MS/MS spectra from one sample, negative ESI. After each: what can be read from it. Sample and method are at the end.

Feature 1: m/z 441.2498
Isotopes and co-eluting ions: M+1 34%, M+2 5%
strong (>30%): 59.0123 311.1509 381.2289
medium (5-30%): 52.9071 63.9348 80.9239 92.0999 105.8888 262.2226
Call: Ion formula probably C23H37O8-. Another ion of the same compound would help confirm this. RT = 2.8 min CE 32.5.

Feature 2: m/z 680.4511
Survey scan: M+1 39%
strong (>30%): 143.1066 [C8H15O2-] 255.2319 [C16H31O2-]
medium (5-30%): 56.0868 59.0123 96.0889 172.0098 395.1582 451.9460 467.2781 [C22H44O8P-] 541.9304 544.2799
Call: Ion formula probably C34H67NO10P-. Class: Glycerophospholipids. This scan alone may not settle the call. RT = 2.9 min CE 32.5.

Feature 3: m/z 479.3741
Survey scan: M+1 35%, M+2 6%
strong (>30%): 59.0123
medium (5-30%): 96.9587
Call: Ion formula probably C29H51O5-. This scan alone may not settle the call. Much of the strong signal is not assigned to this ion. RT = 2.8 min CE 32.5.

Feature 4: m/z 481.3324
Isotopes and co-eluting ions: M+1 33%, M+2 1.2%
strong (>30%): 409.3101 [C28H41O2- (loss of C3H4O2)]
medium (5-30%): 62.0460 67.9017 82.9496 93.0973 171.1233 283.2630 [C18H35O2- (loss of C13H10O2)] 284.2671
Call: Ion formula probably C31H45O4-. RT = 2.7 min CE 32.5.

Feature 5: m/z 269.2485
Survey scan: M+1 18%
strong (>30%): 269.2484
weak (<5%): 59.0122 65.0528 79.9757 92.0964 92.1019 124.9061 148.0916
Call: Ion formula probably C17H33O2-. RT = 2.8 min CE 32.5.

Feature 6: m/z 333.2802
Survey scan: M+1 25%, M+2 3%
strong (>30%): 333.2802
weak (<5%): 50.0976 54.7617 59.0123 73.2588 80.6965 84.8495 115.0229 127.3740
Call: Ion formula probably C22H37O2-. This scan alone may not settle the call. RT = 2.9 min CE 32.5.

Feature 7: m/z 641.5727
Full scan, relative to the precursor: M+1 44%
strong (>30%): 283.2639 [C18H35O2-] 311.3842
medium (5-30%): 253.1094 444.4301
Call: Ion formula probably C39H77O6-. RT = 2.9 min CE 32.5.

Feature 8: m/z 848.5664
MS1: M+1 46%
strong (>30%): 255.2330 [C16H31O2-] 293.2108 [C18H29O3-] 311.2237 [C21H29NO-•] 774.5301
medium (5-30%): 59.0123 90.9325 155.8176 192.1357 236.7895 282.7156
Call: The ion is C44H83NO12P-. Class: Glycerophospholipids. RT = 2.8 min CE 32.5.

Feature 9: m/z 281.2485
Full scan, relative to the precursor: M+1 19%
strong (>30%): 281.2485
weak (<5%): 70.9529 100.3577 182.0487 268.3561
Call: Ion formula probably C18H33O2-. May be an in-source fragment. RT = 2.7 min CE 32.5.

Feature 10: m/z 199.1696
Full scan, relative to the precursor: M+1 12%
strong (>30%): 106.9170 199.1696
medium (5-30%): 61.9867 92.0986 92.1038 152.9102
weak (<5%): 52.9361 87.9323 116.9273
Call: Ion formula probably C12H23O2-. RT = 2.7 min CE 32.5.

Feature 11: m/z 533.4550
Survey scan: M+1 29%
strong (>30%): 255.2327 [C16H31O2-]
medium (5-30%): 59.0123 336.2997 458.7018 473.3853 533.4565 [C32H62NaO4- (precursor)]
weak (<5%): 72.9042 109.9304 133.0720 260.7401 517.8245
Call: Ion C32H62NaO4-, likely [M+Na-2H]- of C32H64O4; structure open. Another ion of the same compound would help confirm this. RT = 2.7 min CE 32.5.

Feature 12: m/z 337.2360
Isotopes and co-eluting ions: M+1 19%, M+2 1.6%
strong (>30%): 255.2326 [C16H31O2- (loss of C4H2O2)]
medium (5-30%): 59.0124
weak (<5%): 337.2365 [C20H33O4- (precursor)]
Call: Ion formula probably C20H33O4-. RT = 2.7 min CE 32.5.

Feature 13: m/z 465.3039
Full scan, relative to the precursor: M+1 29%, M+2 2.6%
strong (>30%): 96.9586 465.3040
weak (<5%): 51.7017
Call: The ion is C27H45O4S-. This scan alone may not settle the call. RT = 2.7 min CE 32.5.

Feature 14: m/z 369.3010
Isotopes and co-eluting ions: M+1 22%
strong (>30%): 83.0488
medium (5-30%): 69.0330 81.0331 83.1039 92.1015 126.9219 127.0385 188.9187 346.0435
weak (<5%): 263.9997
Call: Ion C22H41O4-, likely [M-H]- of C22H42O4; structure open. RT = 2.8 min CE 32.5.

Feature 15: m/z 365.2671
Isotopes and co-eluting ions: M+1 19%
strong (>30%): 283.2642 [C18H35O2- (loss of C2H3NaO2)]
medium (5-30%): 59.0123
weak (<5%): 365.2663 [C20H38NaO4- (precursor)]
Call: Ion formula probably C20H38NaO4-. Another ion of the same compound would help confirm this. RT = 2.9 min CE 32.5.

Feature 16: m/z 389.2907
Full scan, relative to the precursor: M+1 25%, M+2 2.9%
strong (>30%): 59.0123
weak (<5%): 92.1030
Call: Ion formula probably C21H41O6-. This scan alone may not settle the call. Much of the strong signal is not assigned to this ion. RT = 2.7 min CE 32.5.

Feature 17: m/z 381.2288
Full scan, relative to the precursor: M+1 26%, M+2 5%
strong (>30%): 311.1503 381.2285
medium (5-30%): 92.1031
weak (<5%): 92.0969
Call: Ranked ion formulas (unconfirmed): C18H34FO7- 0.91. Top candidate: [M-H]- of C18H35FO7. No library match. RT = 2.8 min CE 32.5.

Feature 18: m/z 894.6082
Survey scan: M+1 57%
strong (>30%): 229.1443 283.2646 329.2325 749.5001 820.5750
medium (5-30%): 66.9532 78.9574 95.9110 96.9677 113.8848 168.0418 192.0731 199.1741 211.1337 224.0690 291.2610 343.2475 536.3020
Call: Ion formula probably C46H89NO13P-. RT = 2.7 min CE 32.5.

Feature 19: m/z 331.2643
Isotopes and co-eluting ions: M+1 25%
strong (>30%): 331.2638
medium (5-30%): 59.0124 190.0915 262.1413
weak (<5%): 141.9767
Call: Ion formula probably C22H35O2-. May be an in-source fragment. RT = 2.7 min CE 32.5.

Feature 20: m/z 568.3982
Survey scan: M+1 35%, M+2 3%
strong (>30%): 78.9575 494.3616 [C25H53NO6P- (loss of C3H6O2)]
medium (5-30%): 59.0124 92.0994 168.0417 [C8H8O4-•] 217.7770 405.2769 [C21H42O5P- (loss of C7H17NO3)]
weak (<5%): 54.9303 78.0062 166.1297
Call: Ion C28H59NO8P-, likely [M+CH3COO]- of C26H56NO6P; structure open. Class: Glycerophospholipids. RT = 2.7 min CE 32.5.

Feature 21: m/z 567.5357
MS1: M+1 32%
strong (>30%): 283.2643 [C18H35O2-]
medium (5-30%): 69.4257 87.3629 91.2462 92.0988 92.8108 151.4796
weak (<5%): 83.4267 167.9187
Call: The ion is C36H71O4-. RT = 2.9 min CE 32.5.

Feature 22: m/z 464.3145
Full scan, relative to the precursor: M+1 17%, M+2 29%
strong (>30%): 78.9575 140.0106 [C2H7NO4P-] 196.0372 [C5H11NO5P-] 267.2692 [C18H35O- (loss of C5H12NO5P)] 464.3145 [C23H47NO6P- (precursor)]
medium (5-30%): 152.9945 [C3H6O5P-] 403.2620 [C21H40O5P- (loss of C2H7NO)]
weak (<5%): 122.0001 [C2H5NO3P-]
Call: The ion is C23H47NO6P-. Class: Glycerophospholipids. RT = 2.7 min CE 32.5.

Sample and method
Sample origin: Homo sapiens
Instrument: Thermo Q Exactive Orbitrap
Preparation in this study: 10 million reticulocytes extracted in cold MeOH:MeCN:H2O (5:3:2); UHPLC-MS on Thermo Q Exactive, positive and negative polarity, metabolomics and lipidomics; LipidSearch for lipids.
Extract: MeOH:MeCN:H2O (5:3:2)
Material: cultured CD34+-derived reticulocytes
Method: lipidomics, negative mode
Title: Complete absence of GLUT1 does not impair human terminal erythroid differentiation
